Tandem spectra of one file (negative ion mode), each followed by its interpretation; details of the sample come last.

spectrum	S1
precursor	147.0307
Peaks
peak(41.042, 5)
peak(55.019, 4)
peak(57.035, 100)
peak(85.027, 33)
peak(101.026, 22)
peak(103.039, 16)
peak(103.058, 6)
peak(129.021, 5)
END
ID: Ion formula C5H7O5-; adduct and structure open. This scan alone may not settle the call. Confidence 0.90. RT = 404 s

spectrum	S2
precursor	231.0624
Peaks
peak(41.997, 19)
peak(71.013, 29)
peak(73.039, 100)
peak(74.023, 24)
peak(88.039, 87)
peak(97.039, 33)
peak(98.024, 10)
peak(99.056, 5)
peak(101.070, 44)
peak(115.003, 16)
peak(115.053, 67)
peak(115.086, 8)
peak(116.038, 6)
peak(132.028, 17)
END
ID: Low-mass fragments fit 115.086 C5H11N2O-, 115.003 C4H3O4-, 99.056 C4H7N2O-, 74.023 C2H4NO2-, 71.013 C3H3O2-. RT = 404 s

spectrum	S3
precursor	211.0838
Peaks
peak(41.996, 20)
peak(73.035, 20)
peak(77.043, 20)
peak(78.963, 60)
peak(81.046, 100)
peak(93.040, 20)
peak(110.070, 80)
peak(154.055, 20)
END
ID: Ion formula probably C8H11N4O3-. RT = 405 s

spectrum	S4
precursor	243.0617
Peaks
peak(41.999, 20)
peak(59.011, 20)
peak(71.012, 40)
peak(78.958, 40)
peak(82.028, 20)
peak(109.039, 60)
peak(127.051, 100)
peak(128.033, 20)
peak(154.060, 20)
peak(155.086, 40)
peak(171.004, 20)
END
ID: Tentatively PyroGlu-Asp, O=C(O)CC(NC(=O)C1CCC(=O)N1)C(=O)O or a related isomer (C9H12N2O6, [M-H]-). Confidence 0.63. RT = 405 s.
Chance of each structure for C9H12N2O6 [M-H]-: PyroGlu-Asp, O=C(O)CC(NC(=O)C1CCC(=O)N1)C(=O)O: 63% | something else: 37%

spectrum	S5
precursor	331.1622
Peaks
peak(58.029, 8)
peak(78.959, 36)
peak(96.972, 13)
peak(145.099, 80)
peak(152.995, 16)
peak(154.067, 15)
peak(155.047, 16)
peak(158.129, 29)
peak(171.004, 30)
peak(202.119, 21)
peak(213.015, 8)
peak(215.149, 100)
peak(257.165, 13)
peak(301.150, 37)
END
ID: Likely formula C13H24N4O6 ([M-H]-, ion C13H23N4O6-). Class: Polypeptides. Confidence 0.81. RT = 405 s.
Chance of each structure for C13H24N4O6 [M-H]-: CC(=O)NCC(=O)NC(CO)C(=O)NC(CCCCN)C(=O)O (in silico): 5% | CC(=O)NC(CO)C(=O)NCC(=O)NC(CCCCN)C(=O)O (in silico): 5% | something else: 90%

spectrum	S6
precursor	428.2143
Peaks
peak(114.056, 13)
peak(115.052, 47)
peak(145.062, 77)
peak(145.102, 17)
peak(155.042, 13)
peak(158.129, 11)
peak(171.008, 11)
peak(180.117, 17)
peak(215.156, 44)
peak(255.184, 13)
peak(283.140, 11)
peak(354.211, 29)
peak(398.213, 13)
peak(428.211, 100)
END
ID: Likely formula C18H31N5O7 ([M-H]-, ion C18H30N5O7-). This scan alone may not settle the call. Confidence 0.87. RT = 405 s

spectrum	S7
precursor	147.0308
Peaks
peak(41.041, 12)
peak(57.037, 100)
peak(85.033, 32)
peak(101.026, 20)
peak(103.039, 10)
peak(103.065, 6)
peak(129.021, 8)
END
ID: Ion formula probably C5H7O5-. This scan alone may not settle the call. Some main peaks are unassigned, so the spectrum may be mixed. RT = 405 s

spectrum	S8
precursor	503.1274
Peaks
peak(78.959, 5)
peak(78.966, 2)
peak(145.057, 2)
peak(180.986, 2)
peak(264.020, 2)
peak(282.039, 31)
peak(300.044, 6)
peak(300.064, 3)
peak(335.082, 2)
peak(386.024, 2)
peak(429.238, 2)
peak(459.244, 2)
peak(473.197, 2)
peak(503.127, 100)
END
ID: Likely formula C16H29N2O14P ([M-H]-, ion C16H28N2O14P-). This scan alone may not settle the call. Confidence 0.87. RT = 406 s.
Chance of each structure for C16H29N2O14P [M-H]-: CC(=O)NC1C(OP(=O)(O)OC2OC(CO)C(O)C(O)C2NC(C)=O)OC(CO)C(O)C1O: 16% | diacetylchitobiose-6'-phosphate, CC(=O)NC1C(O)OC(CO)C(OC2OC(COP(=O)(O)O)C(O)C(O)C2NC(C)=O)C1O: 13% | alpha-ManpAc-(1-P-6)-ManpAc, CC(=O)NC1C(O)OC(COP(=O)(O)OC2OC(CO)C(O)C(O)C2NC(C)=O)C(O)C1O: 10% | CC(=O)NC1C(O)OC(COC2OC(CO)C(OP(=O)(O)O)C(O)C2NC(C)=O)C(O)C1O: 8% | something else: 53%

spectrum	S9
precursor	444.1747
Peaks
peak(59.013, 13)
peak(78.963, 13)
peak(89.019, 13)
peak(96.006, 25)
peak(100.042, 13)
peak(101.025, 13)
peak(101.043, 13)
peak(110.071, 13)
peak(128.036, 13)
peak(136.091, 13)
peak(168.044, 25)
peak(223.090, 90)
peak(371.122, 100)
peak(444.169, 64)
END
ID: Low-mass fragments fit 101.025 C4H5O3-, 100.042 C4H6NO2-, 59.013 C2H3O2-. RT = 406 s

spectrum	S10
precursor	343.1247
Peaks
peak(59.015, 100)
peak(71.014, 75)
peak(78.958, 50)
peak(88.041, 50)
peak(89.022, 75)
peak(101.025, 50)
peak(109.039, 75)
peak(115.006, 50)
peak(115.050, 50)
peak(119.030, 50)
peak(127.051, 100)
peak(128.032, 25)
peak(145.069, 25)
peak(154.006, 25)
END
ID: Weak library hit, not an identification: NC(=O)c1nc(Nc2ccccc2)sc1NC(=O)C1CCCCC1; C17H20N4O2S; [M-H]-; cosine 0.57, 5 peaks. Low-mass fragments fit 115.050 C4H7N2O2-, 101.025 C4H5O3-, 88.041 C3H6NO2-, 71.014 C3H3O2-, 59.015 C2H3O2-. RT = 407 s

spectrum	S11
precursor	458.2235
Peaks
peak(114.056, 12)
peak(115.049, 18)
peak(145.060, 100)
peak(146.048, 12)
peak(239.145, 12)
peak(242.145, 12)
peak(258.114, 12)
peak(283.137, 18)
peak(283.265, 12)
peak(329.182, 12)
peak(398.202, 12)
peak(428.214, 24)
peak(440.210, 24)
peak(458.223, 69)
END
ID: Losses from the precursor: CH2O to 428.214, C2H4O2 to 398.202, C5H7NO3 to 329.182. Low-mass fragments fit 114.056 C5H8NO2-. RT = 407 s

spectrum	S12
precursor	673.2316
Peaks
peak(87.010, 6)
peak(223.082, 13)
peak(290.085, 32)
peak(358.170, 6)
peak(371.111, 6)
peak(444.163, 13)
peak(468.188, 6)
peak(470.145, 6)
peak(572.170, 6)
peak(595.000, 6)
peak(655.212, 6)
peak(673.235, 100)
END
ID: Likely formula C25H42N2O19 ([M-H]-, ion C25H41N2O19-). Class: Organooxygen compounds. Confidence 0.77. RT = 408 s.
Chance of each structure for C25H42N2O19 [M-H]-: Adgggg, CC(=O)NC1C(O)CC(OC2C(O)C(CO)OC(OC3C(O)C(CO)OC(O)C3NC(C)=O)C2O)(C(=O)O)OC1C(O)C(O)CO: 30% | CC(=O)NC1COC(OCC2OC(OC3C(CO)OC(O)C(NC(C)=O)C3O)C(O)C(O)C2O)(C(=O)O)CC1C(O)C(O)C(O)O: 6% | 3'-SLN, CC(=O)NC1C(O)OC(CO)C(OC2OC(CO)C(O)C(OC3(C(=O)O)CC(O)C(NC(C)=O)C(C(O)C(O)CO)O3)C2O)C1O: 5% | CC(=O)NC1C(O)OC(CO)C(OC2OC(COC3(C(=O)O)CC(O)C(N)C(C(O)C(O)COC(C)=O)O3)C(O)C(O)C2O)C1O: 4% | something else: 55%

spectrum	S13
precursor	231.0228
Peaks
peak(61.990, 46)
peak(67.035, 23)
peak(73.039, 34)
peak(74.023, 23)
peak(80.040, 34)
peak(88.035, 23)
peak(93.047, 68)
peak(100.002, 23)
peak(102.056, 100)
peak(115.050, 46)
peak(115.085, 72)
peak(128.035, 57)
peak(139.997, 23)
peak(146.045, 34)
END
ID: Low-mass fragments fit 74.023 C2H4NO2-. The spectrum may be mixed. RT = 408 s

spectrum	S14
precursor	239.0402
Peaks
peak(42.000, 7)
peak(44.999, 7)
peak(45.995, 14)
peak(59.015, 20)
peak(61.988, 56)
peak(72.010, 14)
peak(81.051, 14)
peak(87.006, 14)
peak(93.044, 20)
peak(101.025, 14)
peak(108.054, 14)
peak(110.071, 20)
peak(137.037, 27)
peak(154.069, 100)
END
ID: Low-mass fragments fit 101.025 C4H5O3-, 72.010 C2H2NO2-, 59.015 C2H3O2-. RT = 409 s

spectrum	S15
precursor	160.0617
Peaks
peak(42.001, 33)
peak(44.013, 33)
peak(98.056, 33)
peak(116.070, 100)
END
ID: Likely formula C6H11NO4 ([M-H]-, ion C6H10NO4-). RT = 410 s

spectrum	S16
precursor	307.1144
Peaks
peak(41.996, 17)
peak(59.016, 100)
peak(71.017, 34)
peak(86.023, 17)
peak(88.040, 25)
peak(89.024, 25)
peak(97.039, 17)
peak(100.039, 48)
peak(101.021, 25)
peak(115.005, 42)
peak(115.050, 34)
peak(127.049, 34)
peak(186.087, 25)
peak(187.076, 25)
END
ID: Ion formula C11H19N2O8-; adduct and structure open. This scan alone may not settle the call. RT = 410 s

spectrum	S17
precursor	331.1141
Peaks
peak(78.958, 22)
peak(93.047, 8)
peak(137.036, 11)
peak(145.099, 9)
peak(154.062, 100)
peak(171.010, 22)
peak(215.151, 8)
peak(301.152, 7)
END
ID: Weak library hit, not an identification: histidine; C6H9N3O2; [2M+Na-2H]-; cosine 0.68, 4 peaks. RT = 410 s

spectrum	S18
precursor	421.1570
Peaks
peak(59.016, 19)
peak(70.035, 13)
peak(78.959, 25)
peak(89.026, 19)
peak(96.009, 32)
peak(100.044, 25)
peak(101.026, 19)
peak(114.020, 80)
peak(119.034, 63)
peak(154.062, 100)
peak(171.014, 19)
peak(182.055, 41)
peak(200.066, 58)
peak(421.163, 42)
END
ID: Likely formula C15H26N4O10 ([M-H]-, ion C15H25N4O10-). This scan alone may not settle the call. Confidence 0.78. RT = 410 s

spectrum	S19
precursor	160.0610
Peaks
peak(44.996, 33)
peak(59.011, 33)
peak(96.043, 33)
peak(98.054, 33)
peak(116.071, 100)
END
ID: Likely formula C6H11NO4 ([M-H]-, ion C6H10NO4-). RT = 411 s

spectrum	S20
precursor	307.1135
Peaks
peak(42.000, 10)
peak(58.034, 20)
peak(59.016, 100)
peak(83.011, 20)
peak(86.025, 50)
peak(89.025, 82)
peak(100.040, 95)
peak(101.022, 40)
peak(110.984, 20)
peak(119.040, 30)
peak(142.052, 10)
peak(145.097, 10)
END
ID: Likely formula C11H20N2O8 ([M-H]-, ion C11H19N2O8-). Some main peaks are unassigned, so the spectrum may be mixed. RT = 412 s

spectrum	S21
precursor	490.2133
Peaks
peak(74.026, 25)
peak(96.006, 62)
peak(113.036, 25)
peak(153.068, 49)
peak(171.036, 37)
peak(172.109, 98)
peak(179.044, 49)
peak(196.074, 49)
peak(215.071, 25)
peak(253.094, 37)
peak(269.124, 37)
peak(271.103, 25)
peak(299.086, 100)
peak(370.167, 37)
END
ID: Low-mass fragments fit 74.026 C2H4NO2-. RT = 412 s

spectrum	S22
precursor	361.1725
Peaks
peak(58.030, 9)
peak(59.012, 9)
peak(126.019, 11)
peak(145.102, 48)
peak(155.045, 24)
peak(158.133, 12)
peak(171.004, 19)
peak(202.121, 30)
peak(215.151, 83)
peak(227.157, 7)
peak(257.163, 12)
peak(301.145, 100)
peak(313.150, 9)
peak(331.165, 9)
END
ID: Likely formula C14H26N4O7 ([M-H]-, ion C14H25N4O7-). This scan alone may not settle the call. Confidence 0.87. RT = 412 s

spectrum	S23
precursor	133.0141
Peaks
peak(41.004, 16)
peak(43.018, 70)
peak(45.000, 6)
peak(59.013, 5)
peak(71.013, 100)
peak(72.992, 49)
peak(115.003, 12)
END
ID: Ion formula C4H5O5-; adduct and structure open. This scan alone may not settle the call. Confidence 0.97. RT = 414 s

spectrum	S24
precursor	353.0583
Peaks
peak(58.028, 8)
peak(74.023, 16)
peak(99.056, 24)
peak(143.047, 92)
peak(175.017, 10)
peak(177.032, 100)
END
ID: Ion formula C10H17N4O6S2-; adduct and structure open. Confidence 1.00. RT = 415 s

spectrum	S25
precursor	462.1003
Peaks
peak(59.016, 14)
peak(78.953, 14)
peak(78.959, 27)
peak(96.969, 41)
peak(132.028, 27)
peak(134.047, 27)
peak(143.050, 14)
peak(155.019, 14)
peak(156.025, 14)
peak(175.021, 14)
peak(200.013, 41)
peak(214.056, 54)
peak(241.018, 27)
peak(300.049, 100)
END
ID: Ion formula probably C14H25NO14P-. Confidence 0.61. RT = 415 s

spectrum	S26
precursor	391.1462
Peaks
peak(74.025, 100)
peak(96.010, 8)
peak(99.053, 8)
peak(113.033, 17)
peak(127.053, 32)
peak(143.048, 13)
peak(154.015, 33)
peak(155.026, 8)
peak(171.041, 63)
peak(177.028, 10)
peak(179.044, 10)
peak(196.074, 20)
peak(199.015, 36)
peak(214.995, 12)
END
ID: Low-mass fragments fit 154.015 C6H4NO4-, 96.010 C4H2NO2-, 74.025 C2H4NO2-. RT = 415 s

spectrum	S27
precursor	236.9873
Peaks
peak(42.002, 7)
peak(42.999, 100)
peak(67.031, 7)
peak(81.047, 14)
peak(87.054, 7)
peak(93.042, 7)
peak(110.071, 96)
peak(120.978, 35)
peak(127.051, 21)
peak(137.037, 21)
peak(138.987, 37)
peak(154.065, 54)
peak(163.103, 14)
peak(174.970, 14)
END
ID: No confident match or formula. RT = 416 s

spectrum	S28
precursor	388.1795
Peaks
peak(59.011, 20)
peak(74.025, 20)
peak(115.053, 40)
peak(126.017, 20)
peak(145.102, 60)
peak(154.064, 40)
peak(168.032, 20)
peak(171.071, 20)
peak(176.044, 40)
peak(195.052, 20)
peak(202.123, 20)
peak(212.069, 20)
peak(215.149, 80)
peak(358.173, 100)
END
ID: Low-mass fragments fit 145.102 C11H13-, 74.025 C2H4NO2-. RT = 417 s

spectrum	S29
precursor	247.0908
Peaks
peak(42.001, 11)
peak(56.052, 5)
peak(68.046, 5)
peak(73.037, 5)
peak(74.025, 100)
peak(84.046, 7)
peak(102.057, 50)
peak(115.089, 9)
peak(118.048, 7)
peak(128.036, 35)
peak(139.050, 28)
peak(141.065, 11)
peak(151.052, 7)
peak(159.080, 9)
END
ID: Tentatively Glu-Thr, CC(O)C(NC(=O)C(N)CCC(=O)O)C(=O)O or a related isomer (C9H16N2O6, [M-H]-). Class: Carboxylic acids and derivatives. Confidence 0.52. RT = 418 s.
Chance of each structure for C9H16N2O6 [M-H]-: Glu-Thr, CC(O)C(NC(=O)C(N)CCC(=O)O)C(=O)O: 22% | something else: 78%

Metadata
Organism or sample type: Homo sapiens
Acquired on: ABI Sciex 6600 TripleTOF
Strain: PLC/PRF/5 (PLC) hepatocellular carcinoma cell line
Genotype: wild type
Material: Cultured cells
This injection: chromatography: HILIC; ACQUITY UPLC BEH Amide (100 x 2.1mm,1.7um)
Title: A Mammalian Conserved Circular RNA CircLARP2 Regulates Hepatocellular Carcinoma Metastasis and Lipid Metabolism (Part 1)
